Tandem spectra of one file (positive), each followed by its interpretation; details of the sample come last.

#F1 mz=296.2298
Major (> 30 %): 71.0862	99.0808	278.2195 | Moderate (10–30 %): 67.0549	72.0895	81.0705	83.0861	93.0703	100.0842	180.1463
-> The ion is C18H31O3+. Likely class: Fatty Acyls. The selected precursor is its M+1 isotope peak. tR 584 s.

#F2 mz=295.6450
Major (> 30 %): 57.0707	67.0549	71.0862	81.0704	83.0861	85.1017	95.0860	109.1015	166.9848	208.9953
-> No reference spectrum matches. Formula: undetermined. By mass alone: 95.0860 C7H11+, 85.1017 C6H13+, 83.0861 C6H11+, 81.0704 C6H9+. tR 612 s.

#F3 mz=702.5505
Major (> 30 %): 60.0451 [C2H6NO+]	284.2944 [C18H38NO+]	474.3424 [C25H48NO7+]	702.5507 [C39H76NO9+ precursor] | Moderate (10–30 %): 85.0289 [C4H5O2+]	113.0236 [C5H5O3+]	155.0338 [C7H7O4+]	173.0444 [C7H9O5+]	266.2838 [C18H36N+]	512.5036 [C32H66NO3+]
-> Ion formula probably C39H76NO9+. tR 623 s.

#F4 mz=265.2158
Major (> 30 %): 67.0549 [C5H7+]	81.0704 [C6H9+]	93.0703 [C7H9+]	95.0859 [C7H11+]	109.1014 [C8H13+]	121.1013 [C9H13+]	135.1168 [C10H15+]	139.1117 [C9H15O+]	233.1897 [C16H25O+]	265.2159 [C17H29O2+ precursor]
-> A weak lead: FA 16:3 methyl ester, C17H28O2, [M+H]+. tR 633 s.

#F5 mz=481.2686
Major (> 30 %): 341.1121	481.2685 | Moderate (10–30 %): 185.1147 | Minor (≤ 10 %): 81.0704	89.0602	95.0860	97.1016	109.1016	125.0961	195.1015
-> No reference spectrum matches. Tentative formulas, best first: C24H43NaO6P+ 0.50. If right, neutral C24H43O6P, [M+Na]+. Under C24H43NaO6P+: main product ions: 341.1121 C14H23NaO6P+, 195.1015 C11H15O3+, 185.1147 C8H18NaO3+, 125.0961 C8H13O+, 109.1016 C8H13+, 97.1016 C7H13+, 95.0860 C7H11+, 81.0704 C6H9+. tR 656 s.

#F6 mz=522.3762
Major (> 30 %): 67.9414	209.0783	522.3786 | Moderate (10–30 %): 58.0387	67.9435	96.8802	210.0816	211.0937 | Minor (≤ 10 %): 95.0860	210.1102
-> The ion is C28H53NNaO6+. Another ion of the same compound would help confirm this. tR 670 s.

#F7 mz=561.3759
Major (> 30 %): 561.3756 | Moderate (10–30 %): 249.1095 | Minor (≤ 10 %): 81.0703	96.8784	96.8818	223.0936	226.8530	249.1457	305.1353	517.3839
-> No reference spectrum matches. Formula: undetermined. By mass alone: 81.0703 C6H9+. tR 687 s.

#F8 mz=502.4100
Major (> 30 %): 71.0862 [C5H11+]	81.0704 [C6H9+]	95.0860 [C7H11+]	97.1016 [C7H13+]	109.1015 [C8H13+]	245.2262 [C18H29+]	263.2369 [C18H31O+]	281.2467	299.2579 [C18H35O3+]	313.2729
-> C28H56NO6+; most likely C28H52O6 as [M+NH4]+. No structure assigned. tR 712 s.

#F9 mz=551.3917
Major (> 30 %): 551.3913 [C30H56NaO7+ precursor] | Moderate (10–30 %): 239.1251 [C11H20NaO4+] | Minor (≤ 10 %): 57.0707 [C4H9+]	95.0860 [C7H11+]	96.8810	109.1013 [C8H13+]	295.1520 [C14H24NaO5+]	313.2734 [C19H37O3+]	444.3134	495.9893
-> Ion formula probably C30H56NaO7+. tR 725 s.

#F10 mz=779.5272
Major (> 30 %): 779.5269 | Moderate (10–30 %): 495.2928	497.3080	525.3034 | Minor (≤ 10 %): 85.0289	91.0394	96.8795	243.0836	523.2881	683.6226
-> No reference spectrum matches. Formula: undetermined. By mass alone: 91.0394 C3H7O3+, 85.0289 C4H5O2+. tR 772 s.

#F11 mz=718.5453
Major (> 30 %): 510.4879 [C32H64NO3+]	528.4985 [C32H66NO4+] | Moderate (10–30 %): 266.2840 [C18H36N+]	284.2945 [C18H38NO+] | Minor (≤ 10 %): 60.0451 [C2H6NO+]	81.0704 [C6H9+]	95.0860 [C7H11+]	244.2269 [C14H30NO2+]	492.4774 [C32H62NO2+]
-> C39H76NO10+; most likely C39H75NO10 as [M+H]+. No structure assigned. Likely class: Sphingolipids. tR 817 s.
Ranked candidates for C39H75NO10 [M+H]+: CCCCCCCCCCCCCCCC(O)C(COC1OC(C(=O)OC)C(O)C(O)C1O)NC(=O)C(O)CCCCCCCCCCCC (0.16); not listed (0.84)

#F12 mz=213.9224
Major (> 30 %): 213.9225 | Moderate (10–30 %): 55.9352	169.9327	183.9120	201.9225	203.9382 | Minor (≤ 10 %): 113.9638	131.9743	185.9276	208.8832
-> Reads as inorganic or metal-containing ion. tR 894 s.

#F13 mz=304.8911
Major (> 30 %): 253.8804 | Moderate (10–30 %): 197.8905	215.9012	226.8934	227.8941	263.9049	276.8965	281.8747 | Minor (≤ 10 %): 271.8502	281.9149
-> Reads as inorganic or metal-containing ion. tR 979 s.

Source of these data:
Source given for the study: environmental samples
Study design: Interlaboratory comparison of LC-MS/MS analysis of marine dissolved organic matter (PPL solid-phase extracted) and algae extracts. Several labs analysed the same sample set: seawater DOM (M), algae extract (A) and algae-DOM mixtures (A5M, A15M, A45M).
Extract: PPL solid-phase extraction
Method: laboratory 9
Material: algae extract
Study: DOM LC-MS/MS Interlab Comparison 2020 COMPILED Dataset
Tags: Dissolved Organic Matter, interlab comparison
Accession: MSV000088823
